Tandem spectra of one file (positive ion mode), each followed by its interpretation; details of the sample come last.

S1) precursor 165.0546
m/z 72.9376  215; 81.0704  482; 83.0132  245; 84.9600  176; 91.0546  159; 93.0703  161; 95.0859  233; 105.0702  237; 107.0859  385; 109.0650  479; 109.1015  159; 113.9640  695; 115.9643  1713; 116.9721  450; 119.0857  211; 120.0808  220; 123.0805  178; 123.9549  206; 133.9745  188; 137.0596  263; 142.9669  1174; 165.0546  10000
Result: Fragments with one fitting formula: 109.0650 C7H9O+, 105.0702 C8H9+, 93.0703 C7H9+, 91.0546 C7H7+, 83.0132 C4H3O2+, 81.0704 C6H9+. No confident formula. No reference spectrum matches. Elutes at 231 s.

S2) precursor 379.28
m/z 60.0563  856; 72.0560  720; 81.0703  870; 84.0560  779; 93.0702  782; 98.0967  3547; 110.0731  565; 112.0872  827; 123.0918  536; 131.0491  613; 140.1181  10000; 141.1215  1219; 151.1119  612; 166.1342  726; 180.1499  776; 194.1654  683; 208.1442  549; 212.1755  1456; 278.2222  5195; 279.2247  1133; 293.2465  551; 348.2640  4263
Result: Fragments with one fitting formula: 166.1342 C9H16N3+, 151.1119 C10H15O+, 140.1181 C7H14N3+, 123.0918 C7H11N2+, 112.0872 C5H10N3+, 98.0967 C6H12N+, 93.0702 C7H9+, 84.0560 C3H6N3+, 81.0703 C6H9+, 72.0560 C2H6N3+. No confident formula. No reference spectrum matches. Elutes at 213 s.

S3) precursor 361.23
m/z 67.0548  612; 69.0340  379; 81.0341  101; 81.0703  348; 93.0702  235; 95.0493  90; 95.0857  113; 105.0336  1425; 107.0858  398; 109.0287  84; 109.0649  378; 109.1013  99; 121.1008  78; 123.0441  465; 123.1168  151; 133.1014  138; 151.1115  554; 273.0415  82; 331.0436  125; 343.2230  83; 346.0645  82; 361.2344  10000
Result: Fragments with one fitting formula: 151.1115 C10H15O+, 123.0441 C7H7O2+, 109.1013 C8H13+, 109.0649 C7H9O+, 109.0287 C6H5O2+, 107.0858 C8H11+, 95.0857 C7H11+, 95.0493 C6H7O+, 93.0702 C7H9+, 81.0703 C6H9+, 81.0341 C5H5O+, 69.0340 C4H5O+, 67.0548 C5H7+. No confident formula. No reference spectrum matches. Elutes at 219 s.

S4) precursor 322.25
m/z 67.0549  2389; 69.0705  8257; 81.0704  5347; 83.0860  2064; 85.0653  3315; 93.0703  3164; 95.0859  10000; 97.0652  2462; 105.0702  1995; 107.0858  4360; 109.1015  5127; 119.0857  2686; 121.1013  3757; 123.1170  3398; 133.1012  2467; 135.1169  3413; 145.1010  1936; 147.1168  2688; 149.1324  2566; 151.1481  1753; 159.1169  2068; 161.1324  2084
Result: Fragments with one fitting formula: 161.1324 C12H17+, 159.1169 C12H15+, 151.1481 C11H19+, 149.1324 C11H17+, 147.1168 C11H15+, 145.1010 C11H13+, 119.0857 C9H11+, 109.1015 C8H13+, 107.0858 C8H11+, 105.0702 C8H9+, 97.0652 C6H9O+, 95.0859 C7H11+, 93.0703 C7H9+, 85.0653 C5H9O+, 83.0860 C6H11+, 81.0704 C6H9+, 69.0705 C5H9+, 67.0549 C5H7+. No confident formula. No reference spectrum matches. Elutes at 228 s.

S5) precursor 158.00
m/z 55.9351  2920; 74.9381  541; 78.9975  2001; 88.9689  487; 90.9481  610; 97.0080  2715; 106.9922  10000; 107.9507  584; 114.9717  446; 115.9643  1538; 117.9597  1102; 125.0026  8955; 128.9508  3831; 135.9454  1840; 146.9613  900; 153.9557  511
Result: Reads as inorganic or metal-containing ion. Confidence 0.80. Elutes at 231 s.

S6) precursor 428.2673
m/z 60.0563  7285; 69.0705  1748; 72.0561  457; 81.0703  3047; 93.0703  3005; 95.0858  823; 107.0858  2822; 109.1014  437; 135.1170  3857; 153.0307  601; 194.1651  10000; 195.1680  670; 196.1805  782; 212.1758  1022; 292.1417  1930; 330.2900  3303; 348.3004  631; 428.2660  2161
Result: Fragments with one fitting formula: 107.0858 C8H11+, 95.0858 C7H11+, 93.0703 C7H9+, 81.0703 C6H9+, 69.0705 C5H9+. No confident formula. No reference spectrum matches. Elutes at 220 s.

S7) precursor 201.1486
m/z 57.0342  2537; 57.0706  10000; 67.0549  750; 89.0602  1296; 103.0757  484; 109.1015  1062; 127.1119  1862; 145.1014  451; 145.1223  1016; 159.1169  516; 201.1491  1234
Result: Fragments with one fitting formula: 145.1223 C8H17O2+, 127.1119 C8H15O+, 109.1015 C8H13+, 89.0602 C4H9O2+, 67.0549 C5H7+. No confident formula. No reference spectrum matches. Elutes at 227 s.

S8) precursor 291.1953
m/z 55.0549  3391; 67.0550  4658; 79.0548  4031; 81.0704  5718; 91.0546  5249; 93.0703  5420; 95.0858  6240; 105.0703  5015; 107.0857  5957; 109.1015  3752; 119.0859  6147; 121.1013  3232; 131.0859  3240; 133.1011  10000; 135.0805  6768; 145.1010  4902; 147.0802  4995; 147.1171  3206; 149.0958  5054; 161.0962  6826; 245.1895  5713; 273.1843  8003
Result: Fragments with one fitting formula: 147.1171 C11H15+, 147.0802 C10H11O+, 145.1010 C11H13+, 135.0805 C9H11O+, 131.0859 C10H11+, 119.0859 C9H11+, 109.1015 C8H13+, 107.0857 C8H11+, 105.0703 C8H9+, 95.0858 C7H11+, 93.0703 C7H9+, 91.0546 C7H7+, 81.0704 C6H9+, 79.0548 C6H7+. No confident formula. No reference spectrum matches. Elutes at 220 s.

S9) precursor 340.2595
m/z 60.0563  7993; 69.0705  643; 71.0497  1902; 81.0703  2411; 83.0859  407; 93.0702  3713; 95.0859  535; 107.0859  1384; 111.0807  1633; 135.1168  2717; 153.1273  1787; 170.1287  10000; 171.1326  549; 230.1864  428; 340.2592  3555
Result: Fragments with one fitting formula: 170.1287 C8H16N3O+, 153.1273 C10H17O+, 111.0807 C7H11O+, 107.0859 C8H11+, 95.0859 C7H11+, 93.0702 C7H9+, 81.0703 C6H9+, 71.0497 C4H7O+, 69.0705 C5H9+. No confident formula. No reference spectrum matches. Elutes at 223 s.

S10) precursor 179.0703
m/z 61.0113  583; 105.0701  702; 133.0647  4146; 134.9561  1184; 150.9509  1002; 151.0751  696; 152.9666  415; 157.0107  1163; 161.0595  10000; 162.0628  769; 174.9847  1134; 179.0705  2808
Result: Fragments with one fitting formula: 105.0701 C8H9+. No confident formula. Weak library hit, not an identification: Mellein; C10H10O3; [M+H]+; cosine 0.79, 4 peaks. Elutes at 212 s.

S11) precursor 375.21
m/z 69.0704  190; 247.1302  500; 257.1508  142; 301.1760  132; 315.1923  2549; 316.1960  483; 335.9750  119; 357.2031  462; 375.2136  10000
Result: Fragments with one fitting formula: 69.0704 C5H9+. No confident formula. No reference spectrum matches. Elutes at 214 s.

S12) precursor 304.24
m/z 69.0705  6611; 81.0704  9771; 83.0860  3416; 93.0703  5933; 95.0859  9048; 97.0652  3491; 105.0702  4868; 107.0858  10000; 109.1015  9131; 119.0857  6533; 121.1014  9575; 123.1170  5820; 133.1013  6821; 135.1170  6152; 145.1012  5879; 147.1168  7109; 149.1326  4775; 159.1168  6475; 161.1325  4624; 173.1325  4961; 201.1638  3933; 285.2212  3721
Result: Fragments with one fitting formula: 173.1325 C13H17+, 161.1325 C12H17+, 159.1168 C12H15+, 149.1326 C11H17+, 147.1168 C11H15+, 145.1012 C11H13+, 119.0857 C9H11+, 109.1015 C8H13+, 107.0858 C8H11+, 105.0702 C8H9+, 97.0652 C6H9O+, 95.0859 C7H11+, 93.0703 C7H9+, 83.0860 C6H11+, 81.0704 C6H9+, 69.0705 C5H9+. No confident formula. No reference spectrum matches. Elutes at 224 s.

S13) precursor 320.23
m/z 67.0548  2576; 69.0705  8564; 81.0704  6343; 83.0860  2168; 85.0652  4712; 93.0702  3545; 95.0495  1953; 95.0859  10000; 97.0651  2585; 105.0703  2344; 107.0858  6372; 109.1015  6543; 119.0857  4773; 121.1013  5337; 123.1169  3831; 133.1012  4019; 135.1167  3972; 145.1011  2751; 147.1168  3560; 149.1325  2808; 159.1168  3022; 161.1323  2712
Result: Best ion formula, uncertain: C20H31O3+. The selected precursor is its M+1 isotope peak. Confidence 0.88. Elutes at 227 s.

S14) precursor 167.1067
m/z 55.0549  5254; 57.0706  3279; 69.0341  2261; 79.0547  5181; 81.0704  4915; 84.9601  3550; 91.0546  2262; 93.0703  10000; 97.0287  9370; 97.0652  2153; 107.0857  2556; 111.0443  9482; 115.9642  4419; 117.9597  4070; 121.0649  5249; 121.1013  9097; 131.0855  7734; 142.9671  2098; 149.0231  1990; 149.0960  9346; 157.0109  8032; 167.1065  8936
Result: Fragments with one fitting formula: 149.0960 C10H13O+, 121.0649 C8H9O+, 111.0443 C6H7O2+, 107.0857 C8H11+, 97.0652 C6H9O+, 97.0287 C5H5O2+, 93.0703 C7H9+, 91.0546 C7H7+, 81.0704 C6H9+, 79.0547 C6H7+, 69.0341 C4H5O+. No confident formula. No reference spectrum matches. Elutes at 220 s.

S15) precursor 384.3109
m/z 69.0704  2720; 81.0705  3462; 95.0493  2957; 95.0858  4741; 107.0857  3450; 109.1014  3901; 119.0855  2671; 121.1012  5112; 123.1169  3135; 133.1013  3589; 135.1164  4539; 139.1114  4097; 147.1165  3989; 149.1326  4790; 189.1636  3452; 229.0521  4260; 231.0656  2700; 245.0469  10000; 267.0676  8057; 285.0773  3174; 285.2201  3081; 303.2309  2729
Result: Fragments with one fitting formula: 149.1326 C11H17+, 119.0855 C9H11+, 109.1014 C8H13+, 107.0857 C8H11+, 95.0858 C7H11+, 95.0493 C6H7O+, 81.0705 C6H9+, 69.0704 C5H9+. No confident formula. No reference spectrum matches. Elutes at 215 s.

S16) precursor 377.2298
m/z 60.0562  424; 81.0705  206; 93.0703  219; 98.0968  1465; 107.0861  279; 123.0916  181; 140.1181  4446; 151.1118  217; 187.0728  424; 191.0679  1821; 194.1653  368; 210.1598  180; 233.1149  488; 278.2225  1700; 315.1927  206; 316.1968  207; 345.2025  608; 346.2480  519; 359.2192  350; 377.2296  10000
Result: Fragments with one fitting formula: 140.1181 C7H14N3+, 107.0861 C8H11+, 98.0968 C6H12N+. No confident formula. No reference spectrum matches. Elutes at 214 s.

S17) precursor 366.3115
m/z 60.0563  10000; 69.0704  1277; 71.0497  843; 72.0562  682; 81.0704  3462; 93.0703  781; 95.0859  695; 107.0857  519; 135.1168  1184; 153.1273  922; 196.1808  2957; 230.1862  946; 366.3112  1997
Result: Fragments with one fitting formula: 153.1273 C10H17O+, 107.0857 C8H11+, 95.0859 C7H11+, 93.0703 C7H9+, 81.0704 C6H9+, 72.0562 C2H6N3+, 71.0497 C4H7O+, 69.0704 C5H9+. No confident formula. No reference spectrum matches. Elutes at 222 s.

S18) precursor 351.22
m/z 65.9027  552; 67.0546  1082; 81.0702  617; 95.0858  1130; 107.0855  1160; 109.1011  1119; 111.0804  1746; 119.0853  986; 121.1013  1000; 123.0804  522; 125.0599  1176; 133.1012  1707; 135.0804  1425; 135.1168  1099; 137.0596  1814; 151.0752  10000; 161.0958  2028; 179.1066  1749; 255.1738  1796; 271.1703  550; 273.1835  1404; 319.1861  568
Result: Fragments with one fitting formula: 135.0804 C9H11O+, 125.0599 C7H9O2+, 123.0804 C8H11O+, 119.0853 C9H11+, 111.0804 C7H11O+, 109.1011 C8H13+, 107.0855 C8H11+, 95.0858 C7H11+, 81.0702 C6H9+, 67.0546 C5H7+. No confident formula. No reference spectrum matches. Elutes at 218 s.

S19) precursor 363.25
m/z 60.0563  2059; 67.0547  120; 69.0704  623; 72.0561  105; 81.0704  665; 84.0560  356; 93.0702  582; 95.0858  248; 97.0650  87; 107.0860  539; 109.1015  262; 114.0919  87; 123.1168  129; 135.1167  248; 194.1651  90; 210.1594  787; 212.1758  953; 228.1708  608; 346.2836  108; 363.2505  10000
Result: Fragments with one fitting formula: 109.1015 C8H13+, 107.0860 C8H11+, 95.0858 C7H11+, 93.0702 C7H9+, 84.0560 C3H6N3+, 81.0704 C6H9+, 72.0561 C2H6N3+, 69.0704 C5H9+, 67.0547 C5H7+. No confident formula. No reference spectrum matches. Elutes at 218 s.

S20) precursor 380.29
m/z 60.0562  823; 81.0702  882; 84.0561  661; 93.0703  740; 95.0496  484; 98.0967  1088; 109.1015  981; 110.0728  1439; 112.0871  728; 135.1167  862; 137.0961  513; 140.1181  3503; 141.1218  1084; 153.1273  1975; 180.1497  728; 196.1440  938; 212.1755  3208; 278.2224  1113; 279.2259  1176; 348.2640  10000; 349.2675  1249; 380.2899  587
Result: Fragments with one fitting formula: 153.1273 C10H17O+, 140.1181 C7H14N3+, 137.0961 C9H13O+, 112.0871 C5H10N3+, 109.1015 C8H13+, 98.0967 C6H12N+, 93.0703 C7H9+, 84.0561 C3H6N3+, 81.0702 C6H9+. No confident formula. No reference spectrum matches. Elutes at 212 s.

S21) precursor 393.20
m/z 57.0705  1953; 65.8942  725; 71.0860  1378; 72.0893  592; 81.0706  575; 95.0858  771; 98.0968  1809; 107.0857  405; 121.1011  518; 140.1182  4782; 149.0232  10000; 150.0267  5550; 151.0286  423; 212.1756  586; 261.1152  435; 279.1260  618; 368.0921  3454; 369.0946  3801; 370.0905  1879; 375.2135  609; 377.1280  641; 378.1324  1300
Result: Fragments with one fitting formula: 149.0232 C8H5O3+, 140.1182 C7H14N3+, 98.0968 C6H12N+, 95.0858 C7H11+, 81.0706 C6H9+, 71.0860 C5H11+, 57.0705 C4H9+. No confident formula. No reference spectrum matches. Elutes at 228 s.

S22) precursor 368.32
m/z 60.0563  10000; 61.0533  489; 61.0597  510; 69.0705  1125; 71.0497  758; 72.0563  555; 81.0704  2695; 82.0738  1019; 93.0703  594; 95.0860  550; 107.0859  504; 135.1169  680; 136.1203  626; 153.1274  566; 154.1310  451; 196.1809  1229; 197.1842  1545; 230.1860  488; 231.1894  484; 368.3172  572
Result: Fragments with one fitting formula: 153.1274 C10H17O+, 107.0859 C8H11+, 95.0860 C7H11+, 93.0703 C7H9+, 81.0704 C6H9+, 71.0497 C4H7O+, 69.0705 C5H9+. No confident formula. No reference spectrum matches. Elutes at 224 s.

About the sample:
Organism: Euphorbiaceae
MS platform: Q-Exactive Plus
Preparation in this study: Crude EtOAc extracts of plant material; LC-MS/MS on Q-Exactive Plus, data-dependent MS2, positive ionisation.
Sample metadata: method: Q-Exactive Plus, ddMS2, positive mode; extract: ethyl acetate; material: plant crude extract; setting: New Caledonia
Title: New Caledonian Euphorbiaceae part2
